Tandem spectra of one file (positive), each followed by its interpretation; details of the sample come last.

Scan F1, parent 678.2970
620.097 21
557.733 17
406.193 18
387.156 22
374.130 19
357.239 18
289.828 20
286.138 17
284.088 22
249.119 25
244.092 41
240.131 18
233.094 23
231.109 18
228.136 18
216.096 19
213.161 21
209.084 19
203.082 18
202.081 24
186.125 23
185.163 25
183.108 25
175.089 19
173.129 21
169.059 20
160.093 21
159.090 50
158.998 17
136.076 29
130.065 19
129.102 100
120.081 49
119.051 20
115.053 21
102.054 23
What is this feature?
Low-mass fragments fit 130.065 C9H8N+, 120.081 C8H10N+, 102.054 C4H8NO2+. RT 364 s.

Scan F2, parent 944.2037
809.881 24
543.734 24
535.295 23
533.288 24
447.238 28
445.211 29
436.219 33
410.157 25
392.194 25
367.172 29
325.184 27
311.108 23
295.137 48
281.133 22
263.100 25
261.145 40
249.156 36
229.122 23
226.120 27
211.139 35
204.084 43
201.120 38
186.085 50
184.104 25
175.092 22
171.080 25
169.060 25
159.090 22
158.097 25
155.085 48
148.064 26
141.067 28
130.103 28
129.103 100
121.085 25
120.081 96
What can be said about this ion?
Low-mass fragments fit 158.097 C11H12N+, 120.081 C8H10N+. RT 368 s.

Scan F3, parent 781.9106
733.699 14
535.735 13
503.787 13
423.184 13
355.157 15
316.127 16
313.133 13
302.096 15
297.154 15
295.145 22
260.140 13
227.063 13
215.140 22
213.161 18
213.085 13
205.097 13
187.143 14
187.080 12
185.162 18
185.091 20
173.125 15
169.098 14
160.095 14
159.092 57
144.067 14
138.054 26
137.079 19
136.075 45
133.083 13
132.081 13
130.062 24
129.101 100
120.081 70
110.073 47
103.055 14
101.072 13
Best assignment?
Low-mass fragments fit 132.081 C9H10N+, 120.081 C8H10N+, 103.055 C8H7+, 101.072 C4H9N2O+. RT 370 s.

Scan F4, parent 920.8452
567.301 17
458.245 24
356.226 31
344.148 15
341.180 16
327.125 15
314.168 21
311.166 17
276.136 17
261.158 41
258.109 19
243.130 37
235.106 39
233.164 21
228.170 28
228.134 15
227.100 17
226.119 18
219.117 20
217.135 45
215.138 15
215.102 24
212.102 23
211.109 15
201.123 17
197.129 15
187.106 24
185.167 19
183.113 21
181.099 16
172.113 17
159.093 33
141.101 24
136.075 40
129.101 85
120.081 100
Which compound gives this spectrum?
Low-mass fragments fit 172.113 C12H14N+, 120.081 C8H10N+. RT 382 s.

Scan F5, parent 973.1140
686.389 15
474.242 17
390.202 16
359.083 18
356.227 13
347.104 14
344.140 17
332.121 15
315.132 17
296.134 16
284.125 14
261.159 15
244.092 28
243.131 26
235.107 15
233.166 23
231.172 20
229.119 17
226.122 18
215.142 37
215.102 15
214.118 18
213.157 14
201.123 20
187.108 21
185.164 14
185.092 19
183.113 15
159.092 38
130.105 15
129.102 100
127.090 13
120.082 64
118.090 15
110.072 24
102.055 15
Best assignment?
Low-mass fragments fit 120.082 C8H10N+, 102.055 C4H8NO2+. RT 384 s.

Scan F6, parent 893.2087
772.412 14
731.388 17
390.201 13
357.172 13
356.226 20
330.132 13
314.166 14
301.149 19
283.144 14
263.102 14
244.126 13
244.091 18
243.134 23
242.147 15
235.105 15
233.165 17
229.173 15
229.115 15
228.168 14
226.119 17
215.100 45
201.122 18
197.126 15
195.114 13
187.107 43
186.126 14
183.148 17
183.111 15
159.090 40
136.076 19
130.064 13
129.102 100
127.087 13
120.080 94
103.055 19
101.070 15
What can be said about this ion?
Low-mass fragments fit 103.055 C8H7+, 101.070 C4H9N2O+. RT 386 s.

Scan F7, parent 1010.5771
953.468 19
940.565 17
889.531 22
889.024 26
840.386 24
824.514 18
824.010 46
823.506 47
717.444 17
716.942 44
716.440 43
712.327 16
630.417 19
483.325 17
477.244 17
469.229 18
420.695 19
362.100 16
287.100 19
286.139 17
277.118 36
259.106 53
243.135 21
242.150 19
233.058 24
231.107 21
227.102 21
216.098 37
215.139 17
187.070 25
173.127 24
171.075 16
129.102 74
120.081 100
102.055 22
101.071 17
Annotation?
Low-mass fragments fit 120.081 C8H10N+, 102.055 C4H8NO2+, 101.071 C4H9N2O+. RT 399 s.

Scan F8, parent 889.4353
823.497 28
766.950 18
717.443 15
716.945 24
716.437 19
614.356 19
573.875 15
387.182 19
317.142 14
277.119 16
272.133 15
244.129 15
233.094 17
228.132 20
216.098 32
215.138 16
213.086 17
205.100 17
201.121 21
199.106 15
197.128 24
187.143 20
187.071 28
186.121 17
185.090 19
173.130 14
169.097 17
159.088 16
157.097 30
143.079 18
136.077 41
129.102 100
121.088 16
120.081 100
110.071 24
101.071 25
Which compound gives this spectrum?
Low-mass fragments fit 120.081 C8H10N+, 101.071 C4H9N2O+. RT 400 s.

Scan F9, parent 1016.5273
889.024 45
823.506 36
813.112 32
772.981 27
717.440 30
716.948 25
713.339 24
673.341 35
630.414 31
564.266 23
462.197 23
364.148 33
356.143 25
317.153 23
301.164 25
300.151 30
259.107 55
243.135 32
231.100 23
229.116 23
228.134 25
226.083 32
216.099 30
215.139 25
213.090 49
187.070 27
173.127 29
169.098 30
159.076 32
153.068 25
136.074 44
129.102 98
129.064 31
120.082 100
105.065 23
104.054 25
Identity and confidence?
Low-mass fragments fit 120.082 C8H10N+, 105.065 C3H9N2O2+. RT 401 s.

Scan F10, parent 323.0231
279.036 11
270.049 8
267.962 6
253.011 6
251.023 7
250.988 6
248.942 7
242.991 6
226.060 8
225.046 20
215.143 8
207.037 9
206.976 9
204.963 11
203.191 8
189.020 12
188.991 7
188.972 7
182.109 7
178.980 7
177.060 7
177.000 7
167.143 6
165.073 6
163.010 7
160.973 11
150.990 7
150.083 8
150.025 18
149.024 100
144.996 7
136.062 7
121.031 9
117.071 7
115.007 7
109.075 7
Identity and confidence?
Mass differences fit CO2 to 279.036, H3PO4 to 225.046, C6H10O5 to 160.973. RT 409 s.

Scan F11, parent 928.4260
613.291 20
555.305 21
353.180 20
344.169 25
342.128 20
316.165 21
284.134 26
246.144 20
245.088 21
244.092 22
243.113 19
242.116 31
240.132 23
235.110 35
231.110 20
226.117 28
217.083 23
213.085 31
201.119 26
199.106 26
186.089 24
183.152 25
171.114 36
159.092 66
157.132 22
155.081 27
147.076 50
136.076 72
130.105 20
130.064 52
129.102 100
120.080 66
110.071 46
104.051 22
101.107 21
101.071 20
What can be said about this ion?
Low-mass fragments fit 101.107 C5H13N2+, 101.071 C4H9N2O+. RT 417 s.

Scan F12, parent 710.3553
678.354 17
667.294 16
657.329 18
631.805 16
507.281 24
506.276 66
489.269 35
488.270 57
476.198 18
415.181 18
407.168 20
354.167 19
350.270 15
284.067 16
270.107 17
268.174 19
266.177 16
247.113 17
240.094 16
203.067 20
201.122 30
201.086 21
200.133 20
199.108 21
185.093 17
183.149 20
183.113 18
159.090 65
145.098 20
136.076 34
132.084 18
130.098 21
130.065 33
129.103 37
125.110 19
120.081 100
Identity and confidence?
Low-mass fragments fit 130.065 C9H8N+, 120.081 C8H10N+. RT 423 s.

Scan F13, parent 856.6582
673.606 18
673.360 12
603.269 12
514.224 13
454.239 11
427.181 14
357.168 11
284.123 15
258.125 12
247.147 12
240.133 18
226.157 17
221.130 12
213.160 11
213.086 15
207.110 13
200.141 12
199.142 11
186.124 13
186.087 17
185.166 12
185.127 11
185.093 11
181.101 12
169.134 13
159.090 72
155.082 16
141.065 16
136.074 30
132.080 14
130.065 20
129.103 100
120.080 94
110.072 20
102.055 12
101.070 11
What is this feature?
Low-mass fragments fit 130.065 C9H8N+, 102.055 C4H8NO2+, 101.070 C4H9N2O+. RT 425 s.

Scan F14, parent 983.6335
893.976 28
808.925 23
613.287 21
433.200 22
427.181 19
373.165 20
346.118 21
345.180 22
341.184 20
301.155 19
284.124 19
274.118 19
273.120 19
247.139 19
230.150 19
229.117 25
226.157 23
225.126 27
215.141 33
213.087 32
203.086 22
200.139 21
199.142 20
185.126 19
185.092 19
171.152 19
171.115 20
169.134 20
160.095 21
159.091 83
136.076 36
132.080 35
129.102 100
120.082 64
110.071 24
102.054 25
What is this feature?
Low-mass fragments fit 120.082 C8H10N+, 102.054 C4H8NO2+. RT 426 s.

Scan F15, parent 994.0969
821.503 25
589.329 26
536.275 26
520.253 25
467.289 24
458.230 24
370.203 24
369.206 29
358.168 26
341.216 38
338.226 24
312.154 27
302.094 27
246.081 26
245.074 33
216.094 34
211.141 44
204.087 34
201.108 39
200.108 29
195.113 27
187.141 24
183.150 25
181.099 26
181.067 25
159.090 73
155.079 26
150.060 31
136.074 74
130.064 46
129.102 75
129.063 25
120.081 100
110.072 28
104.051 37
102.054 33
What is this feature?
Low-mass fragments fit 120.081 C8H10N+, 102.054 C4H8NO2+. RT 442 s.

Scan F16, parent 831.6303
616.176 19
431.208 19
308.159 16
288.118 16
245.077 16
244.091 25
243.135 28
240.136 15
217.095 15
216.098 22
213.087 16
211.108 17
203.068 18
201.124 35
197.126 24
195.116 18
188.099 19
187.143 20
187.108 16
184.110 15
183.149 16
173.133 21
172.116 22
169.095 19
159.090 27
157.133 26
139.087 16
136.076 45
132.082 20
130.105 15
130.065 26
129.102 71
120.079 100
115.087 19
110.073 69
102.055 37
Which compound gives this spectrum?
Low-mass fragments fit 173.133 C13H17+, 115.087 C5H11N2O+, 102.055 C4H8NO2+. RT 443 s.

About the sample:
Species: Homo sapiens
Instrument: maXis
This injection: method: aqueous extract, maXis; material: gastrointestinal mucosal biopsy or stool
Data set: Human dataset
